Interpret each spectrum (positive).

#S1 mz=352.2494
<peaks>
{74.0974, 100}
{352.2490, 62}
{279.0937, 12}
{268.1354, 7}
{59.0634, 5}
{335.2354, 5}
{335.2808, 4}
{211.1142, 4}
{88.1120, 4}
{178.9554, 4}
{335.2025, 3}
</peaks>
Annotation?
Small ions: 74.0974 C4H12N+. Formula candidates: C20H34NO4+ (score 0.32, explains 33%). RT = 0.1 min

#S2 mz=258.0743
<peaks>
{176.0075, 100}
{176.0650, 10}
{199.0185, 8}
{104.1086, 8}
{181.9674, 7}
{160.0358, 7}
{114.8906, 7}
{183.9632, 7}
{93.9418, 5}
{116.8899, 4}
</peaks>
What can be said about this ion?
Likely pantothenic acid, CC(C)(CO)C(O)C(=O)NCCC(=O)O (C9H17NO5, [M+K]+). Another ion of the same compound would help confirm this. RT = 0.4 min

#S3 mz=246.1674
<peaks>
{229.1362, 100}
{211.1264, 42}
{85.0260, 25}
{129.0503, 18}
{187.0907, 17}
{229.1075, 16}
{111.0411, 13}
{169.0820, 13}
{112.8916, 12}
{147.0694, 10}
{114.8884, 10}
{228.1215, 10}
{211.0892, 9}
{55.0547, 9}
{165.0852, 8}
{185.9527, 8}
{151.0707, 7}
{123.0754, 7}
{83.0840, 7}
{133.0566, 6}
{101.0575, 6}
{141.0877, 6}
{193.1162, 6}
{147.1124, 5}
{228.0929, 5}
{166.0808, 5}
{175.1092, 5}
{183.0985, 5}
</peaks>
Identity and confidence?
No confident match or formula. RT = 0.4 min

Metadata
Organism or sample type: Homo sapiens
Genotype: vector control
Medium: delipidated serum DMEM
Dose: 200 µM oleate for 24 h
Strain: HuH-7_Lok
Treatment: BSA-oleate
Material: HuH-7_Lok liver cell line cells
Dataset: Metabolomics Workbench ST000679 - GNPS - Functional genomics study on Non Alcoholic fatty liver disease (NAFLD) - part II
